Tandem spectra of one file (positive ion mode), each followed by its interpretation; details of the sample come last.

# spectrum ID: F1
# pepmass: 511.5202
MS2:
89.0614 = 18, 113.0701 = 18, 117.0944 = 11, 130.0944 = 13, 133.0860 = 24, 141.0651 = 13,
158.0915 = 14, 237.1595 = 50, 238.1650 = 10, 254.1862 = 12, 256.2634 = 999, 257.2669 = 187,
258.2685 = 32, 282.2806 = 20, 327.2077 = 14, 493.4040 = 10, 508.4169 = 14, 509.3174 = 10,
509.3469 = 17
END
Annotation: The ion at 256.2634 would be the monomer if this is a proton-bound dimer. Tentative formulas, best first: C32H67N2O2+ (40% of fragment height). Top candidate: [M+H]+ of C32H66N2O2. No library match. RT 6.9 min.

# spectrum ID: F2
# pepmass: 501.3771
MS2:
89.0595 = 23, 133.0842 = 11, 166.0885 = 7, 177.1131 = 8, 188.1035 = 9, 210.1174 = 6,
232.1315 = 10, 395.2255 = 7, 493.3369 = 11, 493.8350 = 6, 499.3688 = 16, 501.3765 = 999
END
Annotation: Ion formula probably C26H54NaO7+. Another ion of the same compound would help confirm this. RT 6.9 min.

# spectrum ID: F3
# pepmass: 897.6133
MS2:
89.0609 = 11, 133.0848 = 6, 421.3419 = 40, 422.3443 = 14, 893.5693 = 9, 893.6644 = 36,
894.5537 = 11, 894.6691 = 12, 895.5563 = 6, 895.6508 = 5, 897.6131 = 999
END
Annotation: Ion formula probably C44H90NaO16+. Another ion of the same compound would help confirm this. RT 6.9 min.

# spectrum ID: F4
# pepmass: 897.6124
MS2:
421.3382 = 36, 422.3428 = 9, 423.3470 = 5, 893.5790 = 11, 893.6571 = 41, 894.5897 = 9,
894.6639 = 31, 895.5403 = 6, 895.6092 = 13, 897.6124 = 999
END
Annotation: Ion formula probably C44H90NaO16+. Another ion of the same compound would help confirm this. RT 6.9 min.

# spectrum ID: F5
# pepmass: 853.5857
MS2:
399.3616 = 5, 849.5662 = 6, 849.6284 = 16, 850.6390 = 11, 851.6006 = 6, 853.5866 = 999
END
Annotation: Ion formula probably C42H86NaO15+. Another ion of the same compound would help confirm this. RT 6.9 min.

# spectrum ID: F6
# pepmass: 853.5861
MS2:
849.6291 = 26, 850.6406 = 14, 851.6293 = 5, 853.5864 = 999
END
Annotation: Ion formula probably C42H86NaO15+. Another ion of the same compound would help confirm this. RT 7.0 min.

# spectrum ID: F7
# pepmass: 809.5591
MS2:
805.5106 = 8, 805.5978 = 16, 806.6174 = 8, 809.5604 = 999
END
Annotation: Ion formula probably C40H82NaO14+. Another ion of the same compound would help confirm this. RT 7.0 min.

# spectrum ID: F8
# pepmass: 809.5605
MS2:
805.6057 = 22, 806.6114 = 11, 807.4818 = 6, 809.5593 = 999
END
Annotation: Ion formula probably C40H82NaO14+. Another ion of the same compound would help confirm this. RT 7.0 min.

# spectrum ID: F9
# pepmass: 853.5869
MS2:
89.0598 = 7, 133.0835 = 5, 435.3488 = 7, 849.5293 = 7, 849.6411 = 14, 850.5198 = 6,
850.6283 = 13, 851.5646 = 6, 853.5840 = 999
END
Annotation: Ion formula probably C42H86NaO15+. Another ion of the same compound would help confirm this. RT 7.0 min.

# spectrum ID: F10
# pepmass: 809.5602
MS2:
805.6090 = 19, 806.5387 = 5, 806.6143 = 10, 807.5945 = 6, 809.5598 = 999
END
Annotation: Ion formula probably C40H82NaO14+. Another ion of the same compound would help confirm this. RT 7.0 min.

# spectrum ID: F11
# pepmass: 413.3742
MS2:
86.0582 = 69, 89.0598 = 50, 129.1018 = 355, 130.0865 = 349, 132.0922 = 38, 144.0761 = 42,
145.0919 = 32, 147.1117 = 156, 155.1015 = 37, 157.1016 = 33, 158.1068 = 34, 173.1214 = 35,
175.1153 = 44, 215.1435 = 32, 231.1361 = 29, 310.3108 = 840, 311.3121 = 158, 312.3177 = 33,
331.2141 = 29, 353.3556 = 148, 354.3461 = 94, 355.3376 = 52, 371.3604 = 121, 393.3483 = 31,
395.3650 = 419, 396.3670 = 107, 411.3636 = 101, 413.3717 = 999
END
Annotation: Small ions: 147.1117 C6H15N2O2+, 144.0761 C5H10N3O2+, 130.0865 C6H12NO2+, 129.1018 C6H13N2O+, 89.0598 C4H9O2+. No confident formula. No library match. RT 7.0 min.

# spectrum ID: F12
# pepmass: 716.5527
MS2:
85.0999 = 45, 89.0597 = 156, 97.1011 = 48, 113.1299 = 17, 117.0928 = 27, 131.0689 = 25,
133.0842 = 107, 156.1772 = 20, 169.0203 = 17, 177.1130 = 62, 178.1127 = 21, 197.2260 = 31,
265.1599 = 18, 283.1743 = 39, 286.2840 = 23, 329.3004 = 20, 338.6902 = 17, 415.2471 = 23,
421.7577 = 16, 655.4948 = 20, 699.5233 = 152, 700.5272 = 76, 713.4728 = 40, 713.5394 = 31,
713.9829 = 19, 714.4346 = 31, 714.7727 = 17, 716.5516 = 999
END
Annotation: Ion formula probably C36H78NO12+. A better scan would help confirm this. RT 7.0 min.

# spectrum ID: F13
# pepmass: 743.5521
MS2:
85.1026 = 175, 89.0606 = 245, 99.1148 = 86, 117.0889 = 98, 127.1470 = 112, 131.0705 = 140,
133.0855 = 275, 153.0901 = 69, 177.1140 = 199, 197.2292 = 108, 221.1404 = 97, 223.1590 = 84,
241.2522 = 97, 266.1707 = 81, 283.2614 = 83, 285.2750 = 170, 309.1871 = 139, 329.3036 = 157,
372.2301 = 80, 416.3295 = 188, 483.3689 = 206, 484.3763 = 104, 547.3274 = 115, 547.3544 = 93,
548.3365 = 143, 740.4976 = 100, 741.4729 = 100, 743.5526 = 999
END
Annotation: Ion formula probably C38H79O13+. A better scan would help confirm this. RT 7.0 min.

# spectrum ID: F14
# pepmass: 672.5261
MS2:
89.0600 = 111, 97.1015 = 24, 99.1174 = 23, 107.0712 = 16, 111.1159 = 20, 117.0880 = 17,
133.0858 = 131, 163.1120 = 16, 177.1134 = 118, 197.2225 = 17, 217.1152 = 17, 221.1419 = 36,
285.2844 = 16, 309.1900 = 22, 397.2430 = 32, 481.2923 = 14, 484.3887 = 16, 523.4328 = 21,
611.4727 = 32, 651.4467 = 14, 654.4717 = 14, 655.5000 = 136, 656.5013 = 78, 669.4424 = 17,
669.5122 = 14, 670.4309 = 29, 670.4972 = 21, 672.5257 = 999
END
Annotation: Ion formula probably C34H74NO11+. A better scan would help confirm this. Estimated probability 0.79. RT 7.0 min.
Peak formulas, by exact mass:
672.5257 C34H74NO11+ (precursor)
655.5000 C34H71O11+ (loss of NH3)
611.4727 C32H67O10+ (loss of C2H7NO)
523.4328 C32H59O5+
309.1900 C14H29O7+
177.1134 C11H15NO+•
163.1120 C11H15O+
133.0858 C6H13O3+
111.1159 C8H15+
99.1174 C7H15+
97.1015 C7H13+
89.0600 C4H9O2+

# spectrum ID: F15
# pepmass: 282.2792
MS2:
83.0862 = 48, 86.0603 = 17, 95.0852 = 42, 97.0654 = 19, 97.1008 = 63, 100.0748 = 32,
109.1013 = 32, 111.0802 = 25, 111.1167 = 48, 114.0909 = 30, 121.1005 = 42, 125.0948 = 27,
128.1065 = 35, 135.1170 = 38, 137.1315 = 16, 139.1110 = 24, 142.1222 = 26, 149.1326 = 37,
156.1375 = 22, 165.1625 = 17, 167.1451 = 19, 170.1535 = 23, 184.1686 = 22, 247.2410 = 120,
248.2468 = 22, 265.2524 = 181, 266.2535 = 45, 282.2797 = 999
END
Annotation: A weak lead: FA 18:1 amide, C18H35NO, [M+H]+. Estimated probability 0.51. RT 7.0 min.
Peak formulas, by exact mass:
282.2797 C18H36NO+ (precursor)
265.2524 C18H33O+ (loss of NH3)
247.2410 C18H31+ (loss of H2O + NH3)
184.1686 C11H22NO+ (loss of C7H14)
170.1535 C10H20NO+
165.1625 C12H21+
156.1375 C9H18NO+
149.1326 C11H17+
142.1222 C8H16NO+
139.1110 C9H15O+
137.1315 C10H17+
135.1170 C10H15+
128.1065 C7H14NO+
125.0948 C8H13O+
121.1005 C9H13+
114.0909 C6H12NO+
111.1167 C8H15+
111.0802 C7H11O+
109.1013 C8H13+
100.0748 C5H10NO+
97.1008 C7H13+
97.0654 C6H9O+
95.0852 C7H11+
86.0603 C4H8NO+
83.0862 C6H11+

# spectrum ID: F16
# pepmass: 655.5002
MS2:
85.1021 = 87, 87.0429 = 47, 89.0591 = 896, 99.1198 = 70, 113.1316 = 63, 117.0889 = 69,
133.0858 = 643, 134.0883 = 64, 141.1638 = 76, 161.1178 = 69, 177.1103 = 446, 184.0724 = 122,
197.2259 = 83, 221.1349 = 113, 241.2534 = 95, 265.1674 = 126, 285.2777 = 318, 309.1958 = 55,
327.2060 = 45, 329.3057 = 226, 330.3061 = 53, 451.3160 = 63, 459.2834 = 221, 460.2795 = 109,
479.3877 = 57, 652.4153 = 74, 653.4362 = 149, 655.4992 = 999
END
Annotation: Ion formula probably C34H71O11+. Likely class: Organooxygen compounds. A better scan would help confirm this. Estimated probability 0.80. RT 7.0 min.
Candidates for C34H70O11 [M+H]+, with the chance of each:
CCCCCCCCCCCCCCOCCOCCOCCOCCOCCOCCOCCOCCOCCOCCO: 0.27
other: 0.73
Peak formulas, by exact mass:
655.4992 C34H71O11+ (precursor)
329.3057 C20H41O3+
285.2777 C18H37O2+
197.2259 C14H29+
184.0724 C9H12O4+•
161.1178 C8H17O3+
141.1638 C10H21+
133.0858 C6H13O3+
113.1316 C8H17+
89.0591 C4H9O2+
87.0429 C4H7O2+

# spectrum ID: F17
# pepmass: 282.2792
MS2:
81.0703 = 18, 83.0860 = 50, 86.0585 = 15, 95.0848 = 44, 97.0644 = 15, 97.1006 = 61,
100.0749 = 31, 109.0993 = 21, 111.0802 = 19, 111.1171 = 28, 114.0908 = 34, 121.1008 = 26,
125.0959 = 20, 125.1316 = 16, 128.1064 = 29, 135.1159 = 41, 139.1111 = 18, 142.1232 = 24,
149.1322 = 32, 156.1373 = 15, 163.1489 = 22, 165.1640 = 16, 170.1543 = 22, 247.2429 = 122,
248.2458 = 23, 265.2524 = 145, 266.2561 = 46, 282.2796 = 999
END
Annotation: A weak lead: FA 18:1 amide, C18H35NO, [M+H]+. Estimated probability 0.51. RT 7.0 min.
Peak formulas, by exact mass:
282.2796 C18H36NO+ (precursor)
265.2524 C18H33O+ (loss of NH3)
170.1543 C10H20NO+
165.1640 C12H21+
156.1373 C9H18NO+
149.1322 C11H17+
142.1232 C8H16NO+
139.1111 C9H15O+
135.1159 C10H15+
128.1064 C7H14NO+
125.1316 C9H17+
125.0959 C8H13O+
121.1008 C9H13+
114.0908 C6H12NO+
111.1171 C8H15+
111.0802 C7H11O+
100.0749 C5H10NO+
97.1006 C7H13+
97.0644 C6H9O+
95.0848 C7H11+
83.0860 C6H11+
81.0703 C6H9+

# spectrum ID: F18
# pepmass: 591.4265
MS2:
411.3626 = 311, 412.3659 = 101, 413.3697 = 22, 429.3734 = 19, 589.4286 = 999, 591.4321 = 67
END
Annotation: C35H59O7+; most likely C35H58O7 as [M+H]+. No structure assigned. Some main peaks are unassigned, so the spectrum may be mixed. RT 7.0 min.

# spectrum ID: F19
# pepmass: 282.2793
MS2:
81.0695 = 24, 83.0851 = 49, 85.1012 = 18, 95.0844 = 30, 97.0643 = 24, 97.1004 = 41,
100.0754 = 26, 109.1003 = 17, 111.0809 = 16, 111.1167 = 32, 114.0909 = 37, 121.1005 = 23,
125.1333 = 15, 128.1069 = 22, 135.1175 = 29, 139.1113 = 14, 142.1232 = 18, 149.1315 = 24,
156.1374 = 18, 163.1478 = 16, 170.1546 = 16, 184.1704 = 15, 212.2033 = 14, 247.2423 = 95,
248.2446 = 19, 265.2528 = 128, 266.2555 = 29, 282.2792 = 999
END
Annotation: A weak lead: FA 18:1 amide, C18H35NO, [M+H]+. Estimated probability 0.51. RT 7.1 min.
Peak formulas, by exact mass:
282.2792 C18H36NO+ (precursor)
265.2528 C18H33O+ (loss of NH3)
247.2423 C18H31+ (loss of H2O + NH3)
156.1374 C9H18NO+
149.1315 C11H17+
142.1232 C8H16NO+
139.1113 C9H15O+
128.1069 C7H14NO+
121.1005 C9H13+
114.0909 C6H12NO+
111.1167 C8H15+
111.0809 C7H11O+
109.1003 C8H13+
100.0754 C5H10NO+
97.1004 C7H13+
97.0643 C6H9O+
95.0844 C7H11+
85.1012 C6H13+
83.0851 C6H11+
81.0695 C6H9+
